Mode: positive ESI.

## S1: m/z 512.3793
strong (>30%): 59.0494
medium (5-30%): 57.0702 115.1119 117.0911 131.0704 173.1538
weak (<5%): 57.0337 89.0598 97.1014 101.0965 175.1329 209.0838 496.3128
Candidate ion formulas, none certain: C25H54NO9+ (96% of fragment height). If right, neutral C25H50O9, [M+NH4]+. If C25H54NO9+: assigned ions: 173.1538 C10H21O2+, 131.0704 C6H11O3+, 117.0911 C6H13O2+, 115.1119 C7H15O+, 59.0494 C3H7O+, 57.0702 C4H9+. Observed at 19.3 min.

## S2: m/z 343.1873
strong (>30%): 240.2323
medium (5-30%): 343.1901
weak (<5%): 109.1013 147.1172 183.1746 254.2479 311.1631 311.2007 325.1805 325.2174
Ion formula probably C19H28NaO4+. Some main peaks are unassigned, so the spectrum may be mixed. Observed at 19.0 min.

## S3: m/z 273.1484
strong (>30%): 157.1013 [C12H13+] 185.1327 [C14H17+] 187.1482 [C14H19+] 213.1276 [C15H17O+] 213.1640 227.1795 255.1746
medium (5-30%): 95.0856 [C7H11+] 105.0700 [C8H9+] 133.1011 [C10H13+] 145.1013 [C11H13+] 147.1170 [C11H15+] 171.1170 [C13H15+] 199.1118 [C14H15O+] 199.1481 [C15H19+] 227.1068 [C15H15O2+] 245.1903 255.2109
Ion formula probably C17H21O3+. Estimated probability 0.63. Observed at 19.2 min.

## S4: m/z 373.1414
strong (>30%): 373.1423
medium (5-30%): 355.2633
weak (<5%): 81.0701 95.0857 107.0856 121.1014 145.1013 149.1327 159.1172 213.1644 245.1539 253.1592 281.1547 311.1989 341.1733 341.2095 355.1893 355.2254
By mass alone: 159.1172 C12H15+, 149.1327 C11H17+, 145.1013 C11H13+, 121.1014 C9H13+, 107.0856 C8H11+, 95.0857 C7H11+, 81.0701 C6H9+. Observed at 19.1 min.

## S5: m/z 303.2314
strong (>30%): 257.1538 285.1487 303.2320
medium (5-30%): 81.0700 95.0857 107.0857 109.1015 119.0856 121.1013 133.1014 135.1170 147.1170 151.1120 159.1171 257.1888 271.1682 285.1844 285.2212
Ion formula C20H31O2+; adduct and structure open. Observed at 19.0 min.

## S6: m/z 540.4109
strong (>30%): 57.0338 [C3H5O+]
medium (5-30%): 59.0494 [C3H7O+] 81.0701 [C6H9+] 99.0806 [C6H11O+] 115.0756 [C6H11O2+] 117.0913 [C6H13O2+] 157.1226 [C9H17O2+] 504.3083
weak (<5%): 53.0025 69.0700 83.0857 89.0599 97.0649 101.0963 [C6H13O+] 109.1015 175.1333 474.6848 508.1490
Likely formula C27H54O9 ([M+NH4]+, ion C27H58NO9+). Estimated probability 0.88. Observed at 19.0 min.
Ranked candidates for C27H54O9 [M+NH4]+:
C=CCOCC(C)OCC(C)OCC(C)OCC(C)OCC(C)OCC(C)OCC(C)OCC(C)O (in silico), p=0.19
C=CCOC(C)COC(C)COC(C)COC(C)COC(C)COC(C)COC(C)COC(C)CO (in silico), p=0.03
not listed, p=0.78

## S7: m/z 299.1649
strong (>30%): 299.1636 [precursor]
medium (5-30%): 95.0858 [C7H11+] 109.1015 [C8H13+] 145.1014 [C11H13+] 157.1012 [C12H13+] 159.1171 [C12H15+] 171.1174 [C13H15+] 183.1171 [C14H15+] 197.1328 [C15H17+] 211.1481 [C16H19+] 225.1640 [C17H21+] 239.1422 239.1797 253.1598 [C18H21O+] 253.1953 281.1534 [C19H21O2+] 281.1904 285.1482 [C18H21O3+]
Ion formula probably C19H23O3+. Estimated probability 0.61. Observed at 19.2 min.

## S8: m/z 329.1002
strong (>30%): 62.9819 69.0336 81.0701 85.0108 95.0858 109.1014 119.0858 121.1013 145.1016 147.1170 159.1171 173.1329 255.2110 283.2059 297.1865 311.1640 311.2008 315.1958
Ion formula C12H26O4PS2+; adduct and structure open. Another ion of the same compound would help confirm this. Observed at 19.3 min.

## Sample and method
Acquired on: Q Exactive HF
Sample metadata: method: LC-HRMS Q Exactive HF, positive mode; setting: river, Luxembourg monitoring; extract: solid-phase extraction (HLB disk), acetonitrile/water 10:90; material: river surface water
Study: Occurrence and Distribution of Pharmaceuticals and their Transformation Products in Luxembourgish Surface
